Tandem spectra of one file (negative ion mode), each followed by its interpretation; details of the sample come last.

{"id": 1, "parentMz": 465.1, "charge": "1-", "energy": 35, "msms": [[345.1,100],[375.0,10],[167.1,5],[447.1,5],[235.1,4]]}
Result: [M-H]- of C21H22O12; best candidate, uncertain: O=C1c2c(cc(O)c(C3OC(CO)C(O)C(O)C3O)c2O)OC(c2ccc(O)c(O)c2)C1O. This scan alone may not settle the call. (p = 0.57). RT 18.4 min.
Ranked candidates for C21H22O12 [M-H]-: O=C1c2c(cc(O)c(C3OC(CO)C(O)C(O)C3O)c2O)OC(c2ccc(O)c(O)c2)C1O: 57% | other: 43%

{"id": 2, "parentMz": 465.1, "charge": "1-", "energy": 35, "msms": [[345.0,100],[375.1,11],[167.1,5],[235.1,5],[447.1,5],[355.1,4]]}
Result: Best ion formula, uncertain: C21H21O12-. This scan alone may not settle the call. RT 18.4 min.

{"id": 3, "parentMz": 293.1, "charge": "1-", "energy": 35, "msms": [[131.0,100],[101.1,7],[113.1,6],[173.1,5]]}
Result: The ion is C12H21O8-. This scan alone may not settle the call. RT 18.0 min.

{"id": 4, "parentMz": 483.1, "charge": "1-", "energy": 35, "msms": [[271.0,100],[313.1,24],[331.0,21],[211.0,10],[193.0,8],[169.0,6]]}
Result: Tentatively O=C(OCC1OC(OC(=O)c2cc(O)c(O)c(O)c2)C(O)C(O)C1O)c1cc(O)c(O)c(O)c1 or a related isomer (C20H20O14, [M-H]-). This scan alone may not settle the call. (p = 0.57). RT 17.4 min.
Ranked candidates for C20H20O14 [M-H]-: O=C(OCC1OC(OC(=O)c2cc(O)c(O)c(O)c2)C(O)C(O)C1O)c1cc(O)c(O)c(O)c1: 57% | other: 43%

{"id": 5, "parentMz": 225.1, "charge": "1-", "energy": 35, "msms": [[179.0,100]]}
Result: Best ion formula, uncertain: C7H13O8-. This scan alone may not settle the call. RT 18.0 min.

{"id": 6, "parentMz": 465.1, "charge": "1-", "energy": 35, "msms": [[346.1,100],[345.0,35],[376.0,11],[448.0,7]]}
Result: Best ion formula, uncertain: C21H21O12-. This scan alone may not settle the call. RT 18.4 min.

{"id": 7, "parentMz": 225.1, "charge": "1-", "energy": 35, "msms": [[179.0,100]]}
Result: Best ion formula, uncertain: C7H13O8-. This scan alone may not settle the call. RT 18.0 min.

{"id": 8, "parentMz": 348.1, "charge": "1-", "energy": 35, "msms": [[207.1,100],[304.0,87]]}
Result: Best ion formula, uncertain: C16H18N3O4S-. This scan alone may not settle the call. RT 17.3 min.

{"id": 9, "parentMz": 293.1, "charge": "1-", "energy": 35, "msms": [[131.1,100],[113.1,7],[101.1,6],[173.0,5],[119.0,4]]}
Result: The ion is C12H21O8-. This scan alone may not settle the call. RT 18.0 min.

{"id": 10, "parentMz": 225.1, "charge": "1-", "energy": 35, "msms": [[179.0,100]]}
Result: Best ion formula, uncertain: C7H13O8-. This scan alone may not settle the call. RT 18.3 min.

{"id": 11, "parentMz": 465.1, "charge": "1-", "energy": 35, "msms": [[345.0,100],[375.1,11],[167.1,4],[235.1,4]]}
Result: Best ion formula, uncertain: C21H21O12-. This scan alone may not settle the call. RT 18.4 min.

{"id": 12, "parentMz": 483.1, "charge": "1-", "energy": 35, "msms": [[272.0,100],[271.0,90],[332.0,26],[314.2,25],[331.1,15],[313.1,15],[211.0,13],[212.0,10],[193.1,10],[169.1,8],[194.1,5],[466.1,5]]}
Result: Tentatively O=C(OCC1OC(OC(=O)c2cc(O)c(O)c(O)c2)C(O)C(O)C1O)c1cc(O)c(O)c(O)c1 or a related isomer (C20H20O14, [M-H]-). (p = 0.67). RT 17.4 min.
Ranked candidates for C20H20O14 [M-H]-: O=C(OCC1OC(OC(=O)c2cc(O)c(O)c(O)c2)C(O)C(O)C1O)c1cc(O)c(O)c(O)c1: 44% | other: 56%

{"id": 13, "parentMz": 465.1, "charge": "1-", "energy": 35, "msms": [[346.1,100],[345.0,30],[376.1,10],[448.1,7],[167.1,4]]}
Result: Best ion formula, uncertain: C21H21O12-. This scan alone may not settle the call. RT 18.4 min.

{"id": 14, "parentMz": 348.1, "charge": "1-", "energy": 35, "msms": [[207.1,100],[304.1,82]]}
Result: Best ion formula, uncertain: C16H18N3O4S-. This scan alone may not settle the call. RT 17.8 min.

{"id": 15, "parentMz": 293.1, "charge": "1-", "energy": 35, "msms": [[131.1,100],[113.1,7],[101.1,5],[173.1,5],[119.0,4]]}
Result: The ion is C12H21O8-. This scan alone may not settle the call. RT 18.0 min.

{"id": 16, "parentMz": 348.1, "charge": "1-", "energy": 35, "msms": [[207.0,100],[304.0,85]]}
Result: Tentatively Ampicillin, CC1(C)SC2C(NC(=O)C(N)c3ccccc3)C(=O)N2C1C(=O)O or a related isomer (C16H19N3O4S, [M-H]-). This scan alone may not settle the call. (p = 0.54). RT 18.0 min.
Ranked candidates for C16H19N3O4S [M-H]-: Ampicillin, CC1(C)SC2C(NC(=O)C(N)c3ccccc3)C(=O)N2C1C(=O)O: 54% | Penicillin T, CC1(C)SC2C(NC(=O)Cc3ccc(N)cc3)C(=O)N2C1C(=O)O: 4% | other: 42%

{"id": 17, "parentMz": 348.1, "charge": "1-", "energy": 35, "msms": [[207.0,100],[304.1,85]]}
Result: Tentatively Ampicillin, CC1(C)SC2C(NC(=O)C(N)c3ccccc3)C(=O)N2C1C(=O)O or a related isomer (C16H19N3O4S, [M-H]-). This scan alone may not settle the call. (p = 0.54). RT 17.9 min.
Ranked candidates for C16H19N3O4S [M-H]-: Ampicillin, CC1(C)SC2C(NC(=O)C(N)c3ccccc3)C(=O)N2C1C(=O)O: 54% | Penicillin T, CC1(C)SC2C(NC(=O)Cc3ccc(N)cc3)C(=O)N2C1C(=O)O: 4% | other: 42%

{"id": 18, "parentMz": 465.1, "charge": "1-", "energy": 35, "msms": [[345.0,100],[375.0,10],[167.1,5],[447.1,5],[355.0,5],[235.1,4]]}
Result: Best ion formula, uncertain: C21H21O12-. This scan alone may not settle the call. RT 18.3 min.

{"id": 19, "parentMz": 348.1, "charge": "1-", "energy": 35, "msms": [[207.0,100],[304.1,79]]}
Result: Tentatively Ampicillin, CC1(C)SC2C(NC(=O)C(N)c3ccccc3)C(=O)N2C1C(=O)O or a related isomer (C16H19N3O4S, [M-H]-). This scan alone may not settle the call. (p = 0.54). RT 17.8 min.
Ranked candidates for C16H19N3O4S [M-H]-: Ampicillin, CC1(C)SC2C(NC(=O)C(N)c3ccccc3)C(=O)N2C1C(=O)O: 54% | Penicillin T, CC1(C)SC2C(NC(=O)Cc3ccc(N)cc3)C(=O)N2C1C(=O)O: 4% | other: 42%

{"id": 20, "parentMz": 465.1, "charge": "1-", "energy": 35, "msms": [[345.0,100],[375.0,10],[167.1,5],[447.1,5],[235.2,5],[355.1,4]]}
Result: Best ion formula, uncertain: C21H21O12-. This scan alone may not settle the call. RT 18.3 min.

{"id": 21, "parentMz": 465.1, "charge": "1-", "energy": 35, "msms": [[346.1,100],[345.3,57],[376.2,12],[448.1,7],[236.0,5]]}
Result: Best ion formula, uncertain: C21H21O12-. This scan alone may not settle the call. RT 18.4 min.

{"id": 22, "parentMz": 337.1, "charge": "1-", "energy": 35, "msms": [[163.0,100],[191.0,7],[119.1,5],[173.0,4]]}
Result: Tentatively O=C(C=Cc1ccc(O)cc1)OC1CC(O)(C(=O)O)CC(O)C1O or a related isomer (C16H18O8, [M-H]-). This scan alone may not settle the call. (p = 0.59). RT 18.5 min.
Ranked candidates for C16H18O8 [M-H]-: O=C(C=Cc1ccc(O)cc1)OC1CC(O)(C(=O)O)CC(O)C1O: 29% | other: 71%

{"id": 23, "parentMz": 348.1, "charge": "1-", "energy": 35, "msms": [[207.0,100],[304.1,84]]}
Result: Tentatively Ampicillin, CC1(C)SC2C(NC(=O)C(N)c3ccccc3)C(=O)N2C1C(=O)O or a related isomer (C16H19N3O4S, [M-H]-). This scan alone may not settle the call. (p = 0.54). RT 17.9 min.
Ranked candidates for C16H19N3O4S [M-H]-: Ampicillin, CC1(C)SC2C(NC(=O)C(N)c3ccccc3)C(=O)N2C1C(=O)O: 54% | Penicillin T, CC1(C)SC2C(NC(=O)Cc3ccc(N)cc3)C(=O)N2C1C(=O)O: 4% | other: 42%

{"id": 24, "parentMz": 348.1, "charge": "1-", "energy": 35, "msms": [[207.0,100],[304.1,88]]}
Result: Tentatively Ampicillin, CC1(C)SC2C(NC(=O)C(N)c3ccccc3)C(=O)N2C1C(=O)O or a related isomer (C16H19N3O4S, [M-H]-). This scan alone may not settle the call. (p = 0.54). RT 18.0 min.
Ranked candidates for C16H19N3O4S [M-H]-: Ampicillin, CC1(C)SC2C(NC(=O)C(N)c3ccccc3)C(=O)N2C1C(=O)O: 54% | Penicillin T, CC1(C)SC2C(NC(=O)Cc3ccc(N)cc3)C(=O)N2C1C(=O)O: 4% | other: 42%

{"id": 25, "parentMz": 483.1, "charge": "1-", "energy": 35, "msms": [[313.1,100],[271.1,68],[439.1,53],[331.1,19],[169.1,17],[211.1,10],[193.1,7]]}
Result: Best ion formula, uncertain: C20H19O14-. This scan alone may not settle the call. RT 17.6 min.

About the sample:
Listed for the study as a whole: Jatropha curcas, blank sample
Mass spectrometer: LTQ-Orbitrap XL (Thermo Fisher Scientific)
Sample metadata: tissue: fruit; organism: Jatropha curcas; isolate: KDRI2022_SE15_JC0001; dev stage: stage 1 (female flower-buds)
Data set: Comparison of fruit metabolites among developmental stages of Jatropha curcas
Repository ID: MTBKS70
